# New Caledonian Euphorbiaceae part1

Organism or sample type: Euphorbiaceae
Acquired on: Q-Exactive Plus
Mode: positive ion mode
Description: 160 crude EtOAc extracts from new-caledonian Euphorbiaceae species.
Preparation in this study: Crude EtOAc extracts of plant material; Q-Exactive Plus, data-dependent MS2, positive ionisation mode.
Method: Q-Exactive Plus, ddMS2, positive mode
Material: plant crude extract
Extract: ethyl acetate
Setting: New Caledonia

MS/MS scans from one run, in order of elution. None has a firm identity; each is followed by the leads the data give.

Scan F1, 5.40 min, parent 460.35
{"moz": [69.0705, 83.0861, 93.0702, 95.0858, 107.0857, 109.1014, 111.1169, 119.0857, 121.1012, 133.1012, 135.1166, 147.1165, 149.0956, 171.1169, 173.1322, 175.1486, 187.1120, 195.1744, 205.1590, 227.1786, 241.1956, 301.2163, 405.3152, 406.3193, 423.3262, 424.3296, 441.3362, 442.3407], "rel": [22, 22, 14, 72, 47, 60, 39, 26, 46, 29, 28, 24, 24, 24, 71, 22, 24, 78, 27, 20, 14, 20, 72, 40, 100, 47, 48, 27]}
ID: C29H47O4+; most likely C29H46O4 as [M+H]+. No structure assigned. What was isolated is the M+1 isotope of that ion. Confidence 0.84.

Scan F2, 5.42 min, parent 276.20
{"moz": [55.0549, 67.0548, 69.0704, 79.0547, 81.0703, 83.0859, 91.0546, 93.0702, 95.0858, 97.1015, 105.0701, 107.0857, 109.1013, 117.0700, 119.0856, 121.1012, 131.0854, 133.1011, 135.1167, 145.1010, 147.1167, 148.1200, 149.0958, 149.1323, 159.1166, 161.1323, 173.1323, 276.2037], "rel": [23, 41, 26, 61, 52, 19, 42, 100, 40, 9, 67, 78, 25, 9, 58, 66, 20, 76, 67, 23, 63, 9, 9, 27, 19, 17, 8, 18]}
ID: By mass alone: 97.1015 C7H13+, 83.0859 C6H11+, 69.0704 C5H9+, 67.0548 C5H7+, 55.0549 C4H7+.

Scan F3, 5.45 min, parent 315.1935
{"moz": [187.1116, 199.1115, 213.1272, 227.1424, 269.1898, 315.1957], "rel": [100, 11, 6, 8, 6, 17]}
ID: No confident match or formula.

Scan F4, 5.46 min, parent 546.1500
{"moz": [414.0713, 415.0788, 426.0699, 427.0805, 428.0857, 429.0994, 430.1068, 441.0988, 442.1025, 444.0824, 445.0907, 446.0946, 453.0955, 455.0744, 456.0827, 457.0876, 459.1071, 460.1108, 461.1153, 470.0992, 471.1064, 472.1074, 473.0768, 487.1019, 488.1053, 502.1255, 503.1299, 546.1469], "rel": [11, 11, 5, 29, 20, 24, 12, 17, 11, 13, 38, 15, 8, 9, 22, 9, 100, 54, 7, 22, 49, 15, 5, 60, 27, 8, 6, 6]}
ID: C30H25O10+; most likely C30H24O10 as [M+H]+. No structure assigned. What was isolated is the M+1 isotope of that ion. Confidence 0.74.

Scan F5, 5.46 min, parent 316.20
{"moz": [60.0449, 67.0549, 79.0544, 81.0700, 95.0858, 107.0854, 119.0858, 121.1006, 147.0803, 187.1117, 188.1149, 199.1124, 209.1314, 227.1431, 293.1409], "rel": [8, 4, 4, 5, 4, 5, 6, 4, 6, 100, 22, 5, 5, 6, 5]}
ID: By mass alone: 119.0858 C9H11+, 107.0854 C8H11+, 81.0700 C6H9+, 60.0449 C2H6NO+.

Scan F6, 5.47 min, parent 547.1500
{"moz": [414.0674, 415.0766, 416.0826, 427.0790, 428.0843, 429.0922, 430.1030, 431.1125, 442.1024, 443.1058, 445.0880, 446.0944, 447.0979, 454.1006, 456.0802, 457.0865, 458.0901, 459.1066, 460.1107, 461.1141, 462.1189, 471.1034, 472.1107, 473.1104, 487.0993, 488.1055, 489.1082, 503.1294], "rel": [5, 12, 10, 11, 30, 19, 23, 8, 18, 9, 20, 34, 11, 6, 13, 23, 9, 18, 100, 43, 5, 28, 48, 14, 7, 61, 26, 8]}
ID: Best ion formula, uncertain: C30H25O10+. What was isolated is the M+2 isotope of that ion.

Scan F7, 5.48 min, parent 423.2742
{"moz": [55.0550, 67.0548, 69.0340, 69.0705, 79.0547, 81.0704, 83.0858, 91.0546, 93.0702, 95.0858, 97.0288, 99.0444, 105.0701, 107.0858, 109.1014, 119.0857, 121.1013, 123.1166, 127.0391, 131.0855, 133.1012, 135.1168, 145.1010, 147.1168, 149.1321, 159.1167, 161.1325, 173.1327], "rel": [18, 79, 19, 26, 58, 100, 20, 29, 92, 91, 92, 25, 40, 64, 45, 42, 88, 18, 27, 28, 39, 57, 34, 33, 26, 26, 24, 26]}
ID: By mass alone: 173.1327 C13H17+, 161.1325 C12H17+, 159.1167 C12H15+, 149.1321 C11H17+, 147.1168 C11H15+, 145.1010 C11H13+, 133.1012 C10H13+, 131.0855 C10H11+, 127.0391 C6H7O3+, 123.1166 C9H15+, 119.0857 C9H11+, 109.1014 C8H13+, 107.0858 C8H11+, 105.0701 C8H9+, 99.0444 C5H7O2+, 97.0288 C5H5O2+, 95.0858 C7H11+, 93.0702 C7H9+, 91.0546 C7H7+, 83.0858 C6H11+, 81.0704 C6H9+, 79.0547 C6H7+, 69.0705 C5H9+, 69.0340 C4H5O+, 67.0548 C5H7+, 55.0550 C4H7+.

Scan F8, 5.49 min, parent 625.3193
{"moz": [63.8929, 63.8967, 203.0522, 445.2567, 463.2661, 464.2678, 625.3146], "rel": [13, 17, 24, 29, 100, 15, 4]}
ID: No confident match or formula.

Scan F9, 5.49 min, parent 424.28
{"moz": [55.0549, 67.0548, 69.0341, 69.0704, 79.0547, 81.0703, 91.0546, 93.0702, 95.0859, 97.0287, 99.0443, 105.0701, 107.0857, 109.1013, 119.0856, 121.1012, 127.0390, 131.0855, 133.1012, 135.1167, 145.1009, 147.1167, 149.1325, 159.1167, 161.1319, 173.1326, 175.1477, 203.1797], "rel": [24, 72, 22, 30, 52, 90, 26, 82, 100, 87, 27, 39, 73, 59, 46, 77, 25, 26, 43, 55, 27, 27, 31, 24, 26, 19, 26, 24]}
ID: By mass alone: 173.1326 C13H17+, 159.1167 C12H15+, 149.1325 C11H17+, 147.1167 C11H15+, 145.1009 C11H13+, 133.1012 C10H13+, 131.0855 C10H11+, 127.0390 C6H7O3+, 119.0856 C9H11+, 109.1013 C8H13+, 107.0857 C8H11+, 105.0701 C8H9+, 99.0443 C5H7O2+, 97.0287 C5H5O2+, 95.0859 C7H11+, 93.0702 C7H9+, 91.0546 C7H7+, 81.0703 C6H9+, 79.0547 C6H7+, 69.0704 C5H9+, 69.0341 C4H5O+, 67.0548 C5H7+, 55.0549 C4H7+.

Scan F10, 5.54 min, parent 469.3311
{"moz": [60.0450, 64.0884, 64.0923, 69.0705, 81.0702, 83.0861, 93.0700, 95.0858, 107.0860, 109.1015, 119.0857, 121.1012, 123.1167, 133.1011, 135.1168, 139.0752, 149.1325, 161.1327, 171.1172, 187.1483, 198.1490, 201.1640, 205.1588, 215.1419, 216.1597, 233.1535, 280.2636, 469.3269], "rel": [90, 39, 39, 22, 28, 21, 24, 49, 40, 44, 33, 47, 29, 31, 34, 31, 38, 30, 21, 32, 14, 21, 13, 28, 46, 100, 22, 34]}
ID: By mass alone: 171.1172 C13H15+, 161.1327 C12H17+, 149.1325 C11H17+, 133.1011 C10H13+, 123.1167 C9H15+, 119.0857 C9H11+, 109.1015 C8H13+, 107.0860 C8H11+, 95.0858 C7H11+, 93.0700 C7H9+, 83.0861 C6H11+, 81.0702 C6H9+, 69.0705 C5H9+, 60.0450 C2H6NO+.

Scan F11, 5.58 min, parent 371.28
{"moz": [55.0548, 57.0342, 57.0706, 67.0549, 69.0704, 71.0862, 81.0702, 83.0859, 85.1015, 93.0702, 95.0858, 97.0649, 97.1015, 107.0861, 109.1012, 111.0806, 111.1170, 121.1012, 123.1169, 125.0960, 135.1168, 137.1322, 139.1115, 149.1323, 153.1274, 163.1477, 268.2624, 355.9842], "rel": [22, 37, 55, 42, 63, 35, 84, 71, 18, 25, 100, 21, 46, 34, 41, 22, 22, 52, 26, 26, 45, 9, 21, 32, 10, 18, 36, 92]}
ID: By mass alone: 163.1477 C12H19+, 149.1323 C11H17+, 137.1322 C10H17+, 123.1169 C9H15+, 111.1170 C8H15+, 111.0806 C7H11O+, 109.1012 C8H13+, 107.0861 C8H11+, 97.1015 C7H13+, 97.0649 C6H9O+, 95.0858 C7H11+, 93.0702 C7H9+, 85.1015 C6H13+, 83.0859 C6H11+, 81.0702 C6H9+, 71.0862 C5H11+, 69.0704 C5H9+, 67.0549 C5H7+, 57.0706 C4H9+, 57.0342 C3H5O+, 55.0548 C4H7+.

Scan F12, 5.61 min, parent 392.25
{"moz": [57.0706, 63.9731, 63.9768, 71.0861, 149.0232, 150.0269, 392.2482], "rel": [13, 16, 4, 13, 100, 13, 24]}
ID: By mass alone: 71.0861 C5H11+, 57.0706 C4H9+.

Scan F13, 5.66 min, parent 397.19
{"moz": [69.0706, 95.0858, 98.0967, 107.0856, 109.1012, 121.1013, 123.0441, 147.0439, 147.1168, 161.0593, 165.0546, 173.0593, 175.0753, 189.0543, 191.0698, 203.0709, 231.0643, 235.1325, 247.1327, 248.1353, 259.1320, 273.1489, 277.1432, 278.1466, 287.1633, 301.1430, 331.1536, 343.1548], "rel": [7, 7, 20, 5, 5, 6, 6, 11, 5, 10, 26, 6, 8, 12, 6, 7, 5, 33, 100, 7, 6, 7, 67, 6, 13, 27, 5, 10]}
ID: By mass alone: 123.0441 C7H7O2+, 109.1012 C8H13+, 107.0856 C8H11+, 98.0967 C6H12N+, 95.0858 C7H11+, 69.0706 C5H9+.

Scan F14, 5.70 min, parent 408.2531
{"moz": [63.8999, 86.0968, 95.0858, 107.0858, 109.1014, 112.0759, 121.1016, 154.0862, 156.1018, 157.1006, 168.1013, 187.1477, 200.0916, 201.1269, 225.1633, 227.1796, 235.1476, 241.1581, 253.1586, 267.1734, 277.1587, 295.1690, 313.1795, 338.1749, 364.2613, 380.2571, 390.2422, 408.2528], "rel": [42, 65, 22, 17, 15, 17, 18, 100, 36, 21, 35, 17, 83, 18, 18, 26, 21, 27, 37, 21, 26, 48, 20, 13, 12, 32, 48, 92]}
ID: By mass alone: 112.0759 C6H10NO+, 109.1014 C8H13+, 107.0858 C8H11+, 95.0858 C7H11+, 86.0968 C5H12N+.

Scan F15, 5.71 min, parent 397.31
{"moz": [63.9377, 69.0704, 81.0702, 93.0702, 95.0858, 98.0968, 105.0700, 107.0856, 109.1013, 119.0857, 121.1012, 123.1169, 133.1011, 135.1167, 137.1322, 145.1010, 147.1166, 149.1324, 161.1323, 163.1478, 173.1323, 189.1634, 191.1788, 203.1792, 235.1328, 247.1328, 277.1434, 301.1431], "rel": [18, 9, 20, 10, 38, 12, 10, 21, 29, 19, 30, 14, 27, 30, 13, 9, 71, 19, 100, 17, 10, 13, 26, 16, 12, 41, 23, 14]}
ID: By mass alone: 173.1323 C13H17+, 163.1478 C12H19+, 161.1323 C12H17+, 149.1324 C11H17+, 147.1166 C11H15+, 145.1010 C11H13+, 137.1322 C10H17+, 133.1011 C10H13+, 123.1169 C9H15+, 119.0857 C9H11+, 109.1013 C8H13+, 107.0856 C8H11+, 105.0700 C8H9+, 98.0968 C6H12N+, 95.0858 C7H11+, 93.0702 C7H9+, 81.0702 C6H9+, 69.0704 C5H9+.

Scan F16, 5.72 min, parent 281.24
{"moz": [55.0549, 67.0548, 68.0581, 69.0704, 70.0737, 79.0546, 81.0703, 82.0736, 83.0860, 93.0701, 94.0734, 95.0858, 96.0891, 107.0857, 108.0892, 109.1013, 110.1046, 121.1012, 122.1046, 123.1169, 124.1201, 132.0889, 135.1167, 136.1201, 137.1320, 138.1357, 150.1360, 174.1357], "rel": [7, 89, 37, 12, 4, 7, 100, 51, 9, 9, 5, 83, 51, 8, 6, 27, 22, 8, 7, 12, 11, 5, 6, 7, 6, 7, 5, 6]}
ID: By mass alone: 81.0703 C6H9+, 79.0546 C6H7+, 69.0704 C5H9+, 67.0548 C5H7+, 55.0549 C4H7+.

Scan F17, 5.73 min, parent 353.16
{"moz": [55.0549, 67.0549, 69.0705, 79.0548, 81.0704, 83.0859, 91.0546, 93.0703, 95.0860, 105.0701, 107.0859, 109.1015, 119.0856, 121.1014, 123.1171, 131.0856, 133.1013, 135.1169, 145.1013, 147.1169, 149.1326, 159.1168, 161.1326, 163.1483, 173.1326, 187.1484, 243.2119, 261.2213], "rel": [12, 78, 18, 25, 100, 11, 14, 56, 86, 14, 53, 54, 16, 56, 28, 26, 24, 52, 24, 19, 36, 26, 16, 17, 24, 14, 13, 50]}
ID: By mass alone: 173.1326 C13H17+, 163.1483 C12H19+, 161.1326 C12H17+, 159.1168 C12H15+, 149.1326 C11H17+, 147.1169 C11H15+, 145.1013 C11H13+, 133.1013 C10H13+, 131.0856 C10H11+, 123.1171 C9H15+, 119.0856 C9H11+, 109.1015 C8H13+, 107.0859 C8H11+, 105.0701 C8H9+, 95.0860 C7H11+, 93.0703 C7H9+, 91.0546 C7H7+, 83.0859 C6H11+, 81.0704 C6H9+, 79.0548 C6H7+, 69.0705 C5H9+, 67.0549 C5H7+, 55.0549 C4H7+.

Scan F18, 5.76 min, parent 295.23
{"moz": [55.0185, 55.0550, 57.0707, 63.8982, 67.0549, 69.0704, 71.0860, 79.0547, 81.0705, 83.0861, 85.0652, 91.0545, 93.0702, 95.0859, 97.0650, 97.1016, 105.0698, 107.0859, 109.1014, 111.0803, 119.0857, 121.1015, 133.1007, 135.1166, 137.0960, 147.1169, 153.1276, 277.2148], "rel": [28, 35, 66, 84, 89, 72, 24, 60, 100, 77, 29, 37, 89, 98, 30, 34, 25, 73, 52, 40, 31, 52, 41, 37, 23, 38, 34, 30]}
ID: By mass alone: 95.0859 C7H11+, 93.0702 C7H9+, 91.0545 C7H7+, 85.0652 C5H9O+, 83.0861 C6H11+, 81.0705 C6H9+, 79.0547 C6H7+, 71.0860 C5H11+, 69.0704 C5H9+, 67.0549 C5H7+, 57.0707 C4H9+, 55.0550 C4H7+, 55.0185 C3H3O+.

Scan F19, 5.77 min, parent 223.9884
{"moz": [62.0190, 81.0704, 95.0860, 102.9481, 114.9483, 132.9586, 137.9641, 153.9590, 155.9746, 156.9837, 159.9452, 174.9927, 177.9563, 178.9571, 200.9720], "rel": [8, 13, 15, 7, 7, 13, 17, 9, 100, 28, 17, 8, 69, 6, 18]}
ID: Reads as inorganic or metal-containing ion. Confidence 0.80.
